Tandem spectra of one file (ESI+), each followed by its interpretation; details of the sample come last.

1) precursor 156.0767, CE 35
[83.0608,2%]
[95.0607,13%] <C5H7N2+ loss of CH3NO2>
[110.0714,100%] <C5H8N3+ loss of CH2O2>
[156.0764,28%] <C6H10N3O2+ precursor>
ID: [M+H]+ of C6H9N3O2; probably histidine, NC(Cc1c[nH]cn1)C(=O)O or a near isomer. Class: Carboxylic acids and derivatives. Retention 20.5 min.
Ranked candidates for C6H9N3O2 [M+H]+: histidine, NC(Cc1c[nH]cn1)C(=O)O, p=0.49; not listed, p=0.51

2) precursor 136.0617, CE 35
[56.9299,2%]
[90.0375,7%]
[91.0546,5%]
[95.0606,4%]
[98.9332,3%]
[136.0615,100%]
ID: Tentative composition C5H6N5+. The spectrum may be mixed. Retention 20.6 min.

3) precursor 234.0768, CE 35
[112.0734,16%] <C4H11NNaO+>
[144.9927,100%] <C3H6NaO3S+ loss of C4H11NO>
[163.0031,7%] <C3H8NaO4S+ loss of C4H9N>
[234.0762,37%] <C7H17NNaO4S+ precursor>
ID: Likely formula C7H17NO4S ([M+Na]+, ion C7H17NNaO4S+). Class: Organic sulfonic acids and derivatives. Retention 20.6 min.
Ranked candidates for C7H17NO4S [M+Na]+: C[N+](C)(CCO)CCCS(=O)(=O)[O-], p=0.33; not listed, p=0.67

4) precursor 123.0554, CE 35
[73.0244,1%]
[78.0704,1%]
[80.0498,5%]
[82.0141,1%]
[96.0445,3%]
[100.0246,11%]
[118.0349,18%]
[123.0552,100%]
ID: Tentative composition C6H7N2O+. Retention 20.5 min.

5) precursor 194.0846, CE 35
[58.0658,2%]
[59.0497,1%]
[71.0734,4%]
[72.0813,51%] <C4H10N+>
[117.8899,1%]
[123.0109,26%] <C3H7O3S+ loss of C4H9N>
[135.0437,12%]
[141.0213,10%]
[147.0802,8%]
[148.1119,1%]
[150.0912,1%]
[194.0843,100%] <C7H16NO3S+ precursor>
ID: [M+H-H2O]+ of C7H17NO4S; a weak lead is 3-[2-hydroxypropyl(methyl)amino]propane-1-sulfonic acid, CC(O)CN(C)CCCS(=O)(=O)O or something close to it. Retention 20.4 min.
Ranked candidates for C7H17NO4S [M+H-H2O]+: 3-[2-hydroxypropyl(methyl)amino]propane-1-sulfonic acid, CC(O)CN(C)CCCS(=O)(=O)O, p=0.27; C[N+](C)(CCO)CCCS(=O)(=O)[O-], p=0.03; not listed, p=0.70

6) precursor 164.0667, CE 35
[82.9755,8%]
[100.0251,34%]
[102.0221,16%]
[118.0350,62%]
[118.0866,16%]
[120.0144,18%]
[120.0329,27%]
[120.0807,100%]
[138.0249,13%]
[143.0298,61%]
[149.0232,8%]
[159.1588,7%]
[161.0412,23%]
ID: No annotation. Retention 20.6 min.

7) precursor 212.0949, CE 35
[58.0659,1%] <C3H8N+>
[72.0813,2%] <C4H10N+>
[90.0917,7%] <C4H12NO+>
[123.0110,5%] <C3H7O3S+ loss of C4H11NO>
[168.0686,3%] <C5H14NO3S+ loss of C2H4O>
[212.0947,100%] <C7H18NO4S+ precursor>
ID: Ion formula C7H18NO4S+; adduct and structure open. Class: Organic sulfonic acids and derivatives. Retention 20.7 min.
Ranked candidates for C7H17NO4S [M+H]+: C[N+](C)(CCO)CCCS(=O)(=O)[O-], p=0.30; not listed, p=0.70

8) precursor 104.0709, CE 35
[57.0342,10%] <C3H5O+ loss of CH5NO>
[58.0658,47%] <C3H8N+ loss of CH2O2>
[70.8772,3%]
[86.0604,77%] <C4H8NO+ loss of H2O>
[87.0444,13%] <C4H7O2+ loss of NH3>
[104.0708,100%] <C4H10NO2+ precursor>
ID: Tentatively 3-aminoisobutanoic acid, CC(CN)C(=O)O (C4H9NO2, [M+H]+). Retention 20.5 min.
Ranked candidates for C4H9NO2 [M+H]+: 3-aminoisobutanoic acid, CC(CN)C(=O)O, p=0.68; not listed, p=0.32

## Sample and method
Organism: Saccharomyces cerevisiae
Instrument: Thermo Q Exactive Orbitrap
Preparation in this study: Cells washed with ammonium acetate, extracted in 80% methanol at -80C, dried and reconstituted in 50% acetonitrile; HILIC (ZIC-pHILIC, pH 9.7) on Vanquish UHPLC with Q Exactive, polarity switching, full scan 70-1000.
Genotype: wild type
Material: yeast cells
Medium: yeast Synthetic Complete Medium
Extract: 80% methanol
Data set: A pathogenic role for histone H3 copper reductase activity in a yeast model of Friedreich’s Ataxia
